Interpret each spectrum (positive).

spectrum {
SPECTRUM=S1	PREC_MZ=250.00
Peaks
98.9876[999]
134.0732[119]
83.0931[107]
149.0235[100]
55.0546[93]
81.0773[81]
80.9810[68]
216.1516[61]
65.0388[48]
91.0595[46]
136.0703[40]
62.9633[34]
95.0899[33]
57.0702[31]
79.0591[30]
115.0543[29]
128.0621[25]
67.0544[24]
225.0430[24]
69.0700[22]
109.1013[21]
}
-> Likely siloxane background ion. This scan alone may not settle the call. Retention time: 902 s.

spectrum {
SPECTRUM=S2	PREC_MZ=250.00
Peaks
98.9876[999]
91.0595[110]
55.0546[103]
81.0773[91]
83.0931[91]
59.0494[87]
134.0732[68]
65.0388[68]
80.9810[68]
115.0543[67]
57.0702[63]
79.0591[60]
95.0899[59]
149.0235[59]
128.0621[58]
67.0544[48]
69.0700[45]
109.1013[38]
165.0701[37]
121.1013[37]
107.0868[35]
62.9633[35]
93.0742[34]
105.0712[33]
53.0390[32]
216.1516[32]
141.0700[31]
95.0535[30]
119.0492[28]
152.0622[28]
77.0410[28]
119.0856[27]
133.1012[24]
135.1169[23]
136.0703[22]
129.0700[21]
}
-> Likely siloxane background ion. This scan alone may not settle the call. Retention time: 906 s.

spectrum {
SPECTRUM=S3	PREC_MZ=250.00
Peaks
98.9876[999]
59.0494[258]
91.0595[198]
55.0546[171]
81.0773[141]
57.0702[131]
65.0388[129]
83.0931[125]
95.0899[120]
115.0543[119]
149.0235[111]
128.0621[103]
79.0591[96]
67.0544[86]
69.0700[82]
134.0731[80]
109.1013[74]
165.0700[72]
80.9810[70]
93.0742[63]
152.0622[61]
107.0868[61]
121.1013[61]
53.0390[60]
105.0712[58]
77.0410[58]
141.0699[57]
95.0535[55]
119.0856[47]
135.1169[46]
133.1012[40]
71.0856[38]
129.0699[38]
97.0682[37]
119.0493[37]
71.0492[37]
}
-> Likely siloxane background ion. This scan alone may not settle the call. Retention time: 907 s.

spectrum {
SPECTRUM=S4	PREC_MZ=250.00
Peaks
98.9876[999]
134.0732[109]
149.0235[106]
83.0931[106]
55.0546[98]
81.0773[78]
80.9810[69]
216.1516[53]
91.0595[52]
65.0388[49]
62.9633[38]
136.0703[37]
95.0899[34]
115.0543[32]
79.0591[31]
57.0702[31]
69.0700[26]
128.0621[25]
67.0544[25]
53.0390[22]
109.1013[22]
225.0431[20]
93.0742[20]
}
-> Likely siloxane background ion. This scan alone may not settle the call. Retention time: 902 s.

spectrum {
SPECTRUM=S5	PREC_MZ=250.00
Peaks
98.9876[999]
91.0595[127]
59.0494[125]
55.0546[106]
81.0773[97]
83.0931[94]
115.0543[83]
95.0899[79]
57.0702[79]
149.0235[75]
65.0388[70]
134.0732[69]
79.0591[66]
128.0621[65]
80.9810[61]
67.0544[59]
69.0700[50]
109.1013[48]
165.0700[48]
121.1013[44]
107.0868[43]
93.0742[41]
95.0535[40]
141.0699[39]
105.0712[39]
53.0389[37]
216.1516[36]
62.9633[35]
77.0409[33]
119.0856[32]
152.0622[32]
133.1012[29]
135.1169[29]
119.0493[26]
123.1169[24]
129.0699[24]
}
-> Likely siloxane background ion. This scan alone may not settle the call. Retention time: 906 s.

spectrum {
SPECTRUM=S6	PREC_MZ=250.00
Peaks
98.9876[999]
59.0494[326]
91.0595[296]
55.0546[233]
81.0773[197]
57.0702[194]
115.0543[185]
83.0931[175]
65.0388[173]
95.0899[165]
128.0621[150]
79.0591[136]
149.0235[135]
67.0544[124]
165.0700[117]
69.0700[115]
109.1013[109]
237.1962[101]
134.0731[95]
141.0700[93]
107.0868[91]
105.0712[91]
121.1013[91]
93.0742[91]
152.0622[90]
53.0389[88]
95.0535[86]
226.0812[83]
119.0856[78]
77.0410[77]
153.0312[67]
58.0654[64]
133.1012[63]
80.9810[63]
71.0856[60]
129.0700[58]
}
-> Likely siloxane background ion. This scan alone may not settle the call. Retention time: 909 s.

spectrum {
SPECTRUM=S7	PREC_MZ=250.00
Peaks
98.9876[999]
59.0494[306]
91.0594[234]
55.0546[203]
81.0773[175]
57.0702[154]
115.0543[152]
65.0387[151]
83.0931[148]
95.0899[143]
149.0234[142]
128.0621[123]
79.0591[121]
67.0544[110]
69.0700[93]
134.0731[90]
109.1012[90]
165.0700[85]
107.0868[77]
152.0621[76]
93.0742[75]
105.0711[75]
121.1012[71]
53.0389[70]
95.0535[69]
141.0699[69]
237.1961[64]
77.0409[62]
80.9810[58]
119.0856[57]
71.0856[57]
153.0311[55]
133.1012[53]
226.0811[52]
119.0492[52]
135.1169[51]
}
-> Likely siloxane background ion. This scan alone may not settle the call. Retention time: 908 s.

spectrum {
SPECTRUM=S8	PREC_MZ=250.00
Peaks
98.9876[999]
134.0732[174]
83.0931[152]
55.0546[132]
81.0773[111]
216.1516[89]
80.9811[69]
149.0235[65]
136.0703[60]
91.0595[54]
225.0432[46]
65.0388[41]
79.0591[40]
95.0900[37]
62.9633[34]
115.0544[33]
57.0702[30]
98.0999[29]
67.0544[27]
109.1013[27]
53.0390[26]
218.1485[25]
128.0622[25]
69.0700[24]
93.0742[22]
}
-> Likely siloxane background ion. This scan alone may not settle the call. Retention time: 901 s.

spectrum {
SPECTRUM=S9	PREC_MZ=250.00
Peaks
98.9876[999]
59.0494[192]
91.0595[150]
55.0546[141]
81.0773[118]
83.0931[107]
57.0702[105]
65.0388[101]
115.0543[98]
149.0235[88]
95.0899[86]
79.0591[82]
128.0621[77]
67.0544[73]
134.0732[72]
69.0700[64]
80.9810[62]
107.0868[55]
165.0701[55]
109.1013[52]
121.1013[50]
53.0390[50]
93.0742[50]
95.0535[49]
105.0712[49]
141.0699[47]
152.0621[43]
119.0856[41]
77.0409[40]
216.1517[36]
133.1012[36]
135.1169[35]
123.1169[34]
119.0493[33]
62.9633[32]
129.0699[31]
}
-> Likely siloxane background ion. This scan alone may not settle the call. Retention time: 907 s.

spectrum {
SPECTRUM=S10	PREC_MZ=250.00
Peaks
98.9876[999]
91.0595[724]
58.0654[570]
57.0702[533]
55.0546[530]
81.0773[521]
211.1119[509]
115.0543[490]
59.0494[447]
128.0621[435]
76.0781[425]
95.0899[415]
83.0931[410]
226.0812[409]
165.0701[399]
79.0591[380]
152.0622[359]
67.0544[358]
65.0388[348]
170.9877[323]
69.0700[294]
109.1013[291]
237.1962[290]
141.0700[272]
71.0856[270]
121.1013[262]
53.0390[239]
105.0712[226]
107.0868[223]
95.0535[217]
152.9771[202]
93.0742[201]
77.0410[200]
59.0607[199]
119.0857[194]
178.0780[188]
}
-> Likely siloxane background ion. This scan alone may not settle the call. Retention time: 911 s.

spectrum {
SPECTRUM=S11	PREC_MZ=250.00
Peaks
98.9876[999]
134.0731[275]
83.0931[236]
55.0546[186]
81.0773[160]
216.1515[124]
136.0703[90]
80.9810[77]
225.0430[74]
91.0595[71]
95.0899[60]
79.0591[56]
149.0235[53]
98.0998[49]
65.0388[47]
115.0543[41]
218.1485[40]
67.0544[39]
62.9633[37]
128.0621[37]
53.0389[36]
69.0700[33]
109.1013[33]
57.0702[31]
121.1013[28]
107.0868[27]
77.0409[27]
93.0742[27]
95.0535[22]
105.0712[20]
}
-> Likely siloxane background ion. This scan alone may not settle the call. Retention time: 900 s.

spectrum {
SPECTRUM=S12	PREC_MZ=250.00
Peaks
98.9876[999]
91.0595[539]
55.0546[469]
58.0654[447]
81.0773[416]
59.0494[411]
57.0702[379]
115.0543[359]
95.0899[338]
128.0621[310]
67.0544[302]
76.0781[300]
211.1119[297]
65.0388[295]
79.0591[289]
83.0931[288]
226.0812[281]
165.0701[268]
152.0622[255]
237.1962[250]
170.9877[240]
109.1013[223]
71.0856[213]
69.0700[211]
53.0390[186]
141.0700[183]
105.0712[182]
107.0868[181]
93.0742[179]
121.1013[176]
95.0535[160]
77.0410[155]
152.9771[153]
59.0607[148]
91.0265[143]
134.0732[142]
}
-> Likely siloxane background ion. This scan alone may not settle the call. Retention time: 910 s.

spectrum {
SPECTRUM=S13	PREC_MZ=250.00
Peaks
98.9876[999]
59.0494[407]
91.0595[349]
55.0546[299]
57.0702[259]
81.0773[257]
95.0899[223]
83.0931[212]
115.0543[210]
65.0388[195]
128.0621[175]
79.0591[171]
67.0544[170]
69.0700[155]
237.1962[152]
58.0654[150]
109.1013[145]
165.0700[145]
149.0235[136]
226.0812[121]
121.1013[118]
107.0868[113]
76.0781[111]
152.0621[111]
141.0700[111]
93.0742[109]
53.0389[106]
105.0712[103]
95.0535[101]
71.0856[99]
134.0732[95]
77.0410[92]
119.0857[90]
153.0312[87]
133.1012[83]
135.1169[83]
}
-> Likely siloxane background ion. This scan alone may not settle the call. Retention time: 909 s.

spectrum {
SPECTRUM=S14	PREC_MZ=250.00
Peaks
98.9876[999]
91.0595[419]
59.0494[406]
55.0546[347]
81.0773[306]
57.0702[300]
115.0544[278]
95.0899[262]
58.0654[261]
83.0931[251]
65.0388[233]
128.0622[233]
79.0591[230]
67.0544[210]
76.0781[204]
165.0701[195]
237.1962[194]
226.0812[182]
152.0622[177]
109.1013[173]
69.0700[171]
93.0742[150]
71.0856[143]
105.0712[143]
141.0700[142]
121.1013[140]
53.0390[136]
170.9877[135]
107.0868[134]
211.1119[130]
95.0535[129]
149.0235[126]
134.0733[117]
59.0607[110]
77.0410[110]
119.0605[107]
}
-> Likely siloxane background ion. This scan alone may not settle the call. Retention time: 910 s.

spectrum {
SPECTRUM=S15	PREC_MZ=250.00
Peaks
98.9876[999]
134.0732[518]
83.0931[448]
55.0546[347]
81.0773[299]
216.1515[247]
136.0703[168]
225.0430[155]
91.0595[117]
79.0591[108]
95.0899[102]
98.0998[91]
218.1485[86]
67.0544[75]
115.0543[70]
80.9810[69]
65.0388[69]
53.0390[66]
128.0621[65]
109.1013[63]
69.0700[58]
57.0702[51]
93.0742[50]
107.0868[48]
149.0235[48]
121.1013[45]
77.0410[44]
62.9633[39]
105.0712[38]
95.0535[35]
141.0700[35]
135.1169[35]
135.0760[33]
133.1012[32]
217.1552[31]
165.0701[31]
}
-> Likely siloxane background ion. This scan alone may not settle the call. Retention time: 900 s.

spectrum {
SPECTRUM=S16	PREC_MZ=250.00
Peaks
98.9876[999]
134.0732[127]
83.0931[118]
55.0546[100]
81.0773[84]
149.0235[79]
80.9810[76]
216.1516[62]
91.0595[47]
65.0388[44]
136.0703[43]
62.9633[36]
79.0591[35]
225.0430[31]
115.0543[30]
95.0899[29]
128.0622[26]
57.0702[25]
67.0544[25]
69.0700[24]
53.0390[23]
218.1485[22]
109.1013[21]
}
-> Likely siloxane background ion. This scan alone may not settle the call. Retention time: 901 s.

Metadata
Organism listed for the study: Air samples (PM2.5)
Acquired on: Q Exactive HF-X
Material: PM2.5 air particulate
Extract: water (water-soluble organic compounds)
Dataset: MCOH LC-Orbitrap HRMS ESI+ WSOC Dataset
